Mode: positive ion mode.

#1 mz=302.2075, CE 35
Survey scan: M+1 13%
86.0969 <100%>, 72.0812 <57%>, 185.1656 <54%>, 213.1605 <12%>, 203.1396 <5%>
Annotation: [M+H]+ of C14H27N3O4; a weak lead is Ile-Val-Ala, CCC(C)C(N)C(=O)NC(C(=O)NC(C)C(=O)O)C(C)C or something close to it. Eluted at 321 s.
Possible structures for C14H27N3O4 [M+H]+ (probability): Ile-Val-Ala, CCC(C)C(N)C(=O)NC(C(=O)NC(C)C(=O)O)C(C)C, p=0.24; Val-Ile-Ala, CCC(C)C(NC(=O)C(N)C(C)C)C(=O)NC(C)C(=O)O, p=0.04; Leu-Val-Ala, CC(C)CC(N)C(=O)NC(C(=O)NC(C)C(=O)O)C(C)C, p=0.03; not listed, p=0.69
Peak formulas, by exact mass: 72.0812: C4H10N+; 86.0969: C5H12N+; 185.1656: C10H21N2O+; 203.1396: C9H19N2O3+ (C5H9NO lost); 213.1605: C11H21N2O2+ (C3H7NO2 lost)

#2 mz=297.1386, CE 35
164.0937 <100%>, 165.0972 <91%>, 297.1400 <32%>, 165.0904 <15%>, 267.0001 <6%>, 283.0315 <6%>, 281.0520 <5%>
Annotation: [M+H]+ of C12H17N5O4; a weak lead is N6,N6-Dimethyladenosine, CN(C)c1ncnc2c1ncn2C1OC(CO)C(O)C1O or something close to it. Class: Purine nucleosides. What was isolated is the M+1 isotope of that ion. The spectrum may be mixed. Eluted at 333 s.

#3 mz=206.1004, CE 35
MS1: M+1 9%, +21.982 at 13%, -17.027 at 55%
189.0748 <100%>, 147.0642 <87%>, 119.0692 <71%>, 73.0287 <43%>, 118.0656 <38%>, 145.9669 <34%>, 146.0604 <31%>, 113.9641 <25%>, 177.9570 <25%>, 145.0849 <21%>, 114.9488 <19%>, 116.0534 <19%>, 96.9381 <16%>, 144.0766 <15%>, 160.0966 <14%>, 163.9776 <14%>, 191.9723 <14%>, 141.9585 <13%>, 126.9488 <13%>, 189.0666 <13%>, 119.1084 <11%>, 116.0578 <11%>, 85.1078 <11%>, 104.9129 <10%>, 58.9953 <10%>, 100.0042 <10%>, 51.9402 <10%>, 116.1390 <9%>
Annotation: Ion formula C11H13N2O2+; adduct and structure open. What was isolated is the M+1 isotope of that ion. Eluted at 335 s.

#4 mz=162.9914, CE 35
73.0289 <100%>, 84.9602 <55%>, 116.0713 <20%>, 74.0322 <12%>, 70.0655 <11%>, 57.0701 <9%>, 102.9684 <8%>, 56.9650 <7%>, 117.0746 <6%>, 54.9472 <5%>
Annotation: No annotation. The spectrum may be mixed. Eluted at 344 s.

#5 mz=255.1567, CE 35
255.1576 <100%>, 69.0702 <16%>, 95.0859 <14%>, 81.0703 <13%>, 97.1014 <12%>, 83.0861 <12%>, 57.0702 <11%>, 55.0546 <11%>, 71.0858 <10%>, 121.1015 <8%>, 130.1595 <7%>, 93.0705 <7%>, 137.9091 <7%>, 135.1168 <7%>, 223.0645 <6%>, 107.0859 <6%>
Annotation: Tentative composition C12H24NaO4+. Another ion of the same compound would help confirm this. The spectrum may be mixed. Eluted at 346 s.
Peak formulas, by exact mass: 55.0546: C4H7+; 57.0702: C4H9+; 69.0702: C5H9+; 71.0858: C5H11+; 81.0703: C6H9+; 83.0861: C6H11+; 93.0705: C7H9+; 95.0859: C7H11+; 97.1014: C7H13+; 107.0859: C8H11+; 121.1015: C9H13+; 135.1168: C10H15+; 255.1576: C12H24NaO4+ precursor

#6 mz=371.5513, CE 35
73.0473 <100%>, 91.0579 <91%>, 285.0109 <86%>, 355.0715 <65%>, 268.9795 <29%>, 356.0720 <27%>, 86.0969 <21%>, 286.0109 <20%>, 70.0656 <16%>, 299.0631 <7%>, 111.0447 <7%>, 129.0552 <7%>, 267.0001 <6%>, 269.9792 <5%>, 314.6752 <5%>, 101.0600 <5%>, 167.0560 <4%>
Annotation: Reads as siloxane background ion. The spectrum may be mixed. Eluted at 355 s.

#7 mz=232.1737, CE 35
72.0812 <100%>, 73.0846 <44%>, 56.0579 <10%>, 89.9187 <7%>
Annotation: C11H23N2O3+; most likely C11H22N2O3 as [M+H]+. No structure assigned. What was isolated is the M+1 isotope of that ion. Eluted at 355 s.

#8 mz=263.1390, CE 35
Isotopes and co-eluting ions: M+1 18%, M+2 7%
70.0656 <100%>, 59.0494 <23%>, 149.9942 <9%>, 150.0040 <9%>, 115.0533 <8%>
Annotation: Tentative composition C14H19N2O3+. Eluted at 357 s.
Possible structures for C14H18N2O3 [M+H]+ (probability): Prolylyphenylalanine, O=C(O)C(Cc1ccccc1)NC(=O)C1CCCN1, p=0.25; not listed, p=0.75
Peak formulas, by exact mass: 59.0494: C3H7O+; 70.0656: C4H8N+

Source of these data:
Organism: Vibrio cholerae
Acquired on: Thermo Fusion Orbitrap
Study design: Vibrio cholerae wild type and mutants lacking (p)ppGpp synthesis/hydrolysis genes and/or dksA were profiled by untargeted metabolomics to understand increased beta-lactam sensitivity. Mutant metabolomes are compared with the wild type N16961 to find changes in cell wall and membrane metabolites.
Material: bacterial cells
Method: rp pos
Strain: N16961 background
Dataset: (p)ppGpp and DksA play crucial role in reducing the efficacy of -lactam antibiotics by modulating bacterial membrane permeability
